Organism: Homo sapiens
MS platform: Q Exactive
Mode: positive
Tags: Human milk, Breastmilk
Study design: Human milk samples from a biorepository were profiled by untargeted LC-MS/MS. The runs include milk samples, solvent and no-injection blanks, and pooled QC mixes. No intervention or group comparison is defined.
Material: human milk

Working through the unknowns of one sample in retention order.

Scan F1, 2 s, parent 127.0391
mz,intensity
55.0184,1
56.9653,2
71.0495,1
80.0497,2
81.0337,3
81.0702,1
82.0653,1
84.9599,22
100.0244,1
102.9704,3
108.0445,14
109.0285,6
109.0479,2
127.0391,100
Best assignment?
Assigned ions: 109.0285 C6H5O2+, 81.0337 C5H5O+. Composition C6H7O3+; not identified further.

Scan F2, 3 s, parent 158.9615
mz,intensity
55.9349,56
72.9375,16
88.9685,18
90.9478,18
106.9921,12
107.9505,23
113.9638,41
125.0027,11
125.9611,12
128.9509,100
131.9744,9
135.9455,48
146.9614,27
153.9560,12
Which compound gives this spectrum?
Likely inorganic or metal-containing ion.

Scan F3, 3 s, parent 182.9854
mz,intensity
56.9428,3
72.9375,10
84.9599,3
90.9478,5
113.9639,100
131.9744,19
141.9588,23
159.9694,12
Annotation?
Likely inorganic or metal-containing ion.

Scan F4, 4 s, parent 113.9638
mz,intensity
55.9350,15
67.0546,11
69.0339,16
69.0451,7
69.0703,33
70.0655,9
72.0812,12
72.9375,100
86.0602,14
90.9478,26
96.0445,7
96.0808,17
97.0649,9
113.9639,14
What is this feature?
Probably not a sample metabolite as such: iron adduct ion, FeC2H4NO+.

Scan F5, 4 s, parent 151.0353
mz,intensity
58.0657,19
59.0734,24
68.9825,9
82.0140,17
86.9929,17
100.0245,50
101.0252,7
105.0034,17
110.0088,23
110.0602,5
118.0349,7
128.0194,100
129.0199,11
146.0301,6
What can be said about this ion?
Probably not a sample metabolite as such: magnesium adduct ion, MgC5H7N2O2+. This scan alone may not settle the call.

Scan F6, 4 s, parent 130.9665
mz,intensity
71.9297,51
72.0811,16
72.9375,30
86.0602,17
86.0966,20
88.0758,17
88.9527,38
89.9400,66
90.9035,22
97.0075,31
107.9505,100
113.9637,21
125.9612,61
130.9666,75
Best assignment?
Probably not a sample metabolite as such: iron adduct ion, FeC2H5NO2+.

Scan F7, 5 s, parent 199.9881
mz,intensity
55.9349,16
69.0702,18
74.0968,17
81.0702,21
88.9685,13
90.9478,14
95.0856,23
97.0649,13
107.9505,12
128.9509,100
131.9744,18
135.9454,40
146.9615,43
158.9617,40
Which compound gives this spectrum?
Likely inorganic or metal-containing ion.

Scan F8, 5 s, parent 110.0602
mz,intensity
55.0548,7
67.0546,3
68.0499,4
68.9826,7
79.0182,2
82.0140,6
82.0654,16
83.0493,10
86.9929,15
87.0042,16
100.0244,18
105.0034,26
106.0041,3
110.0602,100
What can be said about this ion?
Composition C6H8NO+; not identified further. This scan alone may not settle the call.

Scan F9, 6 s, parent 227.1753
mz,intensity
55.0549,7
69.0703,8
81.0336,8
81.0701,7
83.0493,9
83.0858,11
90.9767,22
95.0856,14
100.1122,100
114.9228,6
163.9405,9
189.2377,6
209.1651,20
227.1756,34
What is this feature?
Likely formula C12H22N2O2 ([M+H]+, ion C12H23N2O2+).
Ranked candidates for C12H22N2O2 [M+H]+: 0.55 1,8-diazacyclotetradecane-2,7-dione, O=C1CCCCC(=O)NCCCCCCN1 | 0.45 something else

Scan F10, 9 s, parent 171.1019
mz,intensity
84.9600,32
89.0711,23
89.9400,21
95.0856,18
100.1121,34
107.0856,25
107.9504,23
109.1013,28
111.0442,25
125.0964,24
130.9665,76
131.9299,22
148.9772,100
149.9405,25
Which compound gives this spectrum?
Likely formula C9H14O3 ([M+H]+, ion C9H15O3+). Much of the strong signal is not assigned to this ion.

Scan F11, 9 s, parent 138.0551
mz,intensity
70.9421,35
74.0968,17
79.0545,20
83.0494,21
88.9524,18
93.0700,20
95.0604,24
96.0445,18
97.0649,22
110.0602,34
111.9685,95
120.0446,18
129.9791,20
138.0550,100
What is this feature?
Composition C7H8NO2+; not identified further.

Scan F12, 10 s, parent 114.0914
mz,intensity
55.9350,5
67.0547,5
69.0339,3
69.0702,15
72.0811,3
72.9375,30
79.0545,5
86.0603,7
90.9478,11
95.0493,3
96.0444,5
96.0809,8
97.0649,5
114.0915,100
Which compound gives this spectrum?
Likely formula C6H11NO ([M+H]+, ion C6H12NO+).

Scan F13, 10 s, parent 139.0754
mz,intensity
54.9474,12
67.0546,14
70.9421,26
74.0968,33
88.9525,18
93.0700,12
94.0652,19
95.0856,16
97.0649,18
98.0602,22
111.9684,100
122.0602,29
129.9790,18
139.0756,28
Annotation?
Assigned ions: 97.0649 C6H9O+, 95.0856 C7H11+, 67.0546 C5H7+. Likely formula C8H10O2 ([M+H]+, ion C8H11O2+). Much of the strong signal is not assigned to this ion.

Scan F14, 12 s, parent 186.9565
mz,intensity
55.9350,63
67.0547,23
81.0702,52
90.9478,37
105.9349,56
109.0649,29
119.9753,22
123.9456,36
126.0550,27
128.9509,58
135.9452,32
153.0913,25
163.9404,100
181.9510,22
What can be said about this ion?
Likely inorganic or metal-containing ion.

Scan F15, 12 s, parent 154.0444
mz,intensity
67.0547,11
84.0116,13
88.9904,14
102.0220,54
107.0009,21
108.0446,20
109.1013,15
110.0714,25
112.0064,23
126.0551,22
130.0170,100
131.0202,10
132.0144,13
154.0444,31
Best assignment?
Fragments with one fitting formula: 67.0547 C5H7+.
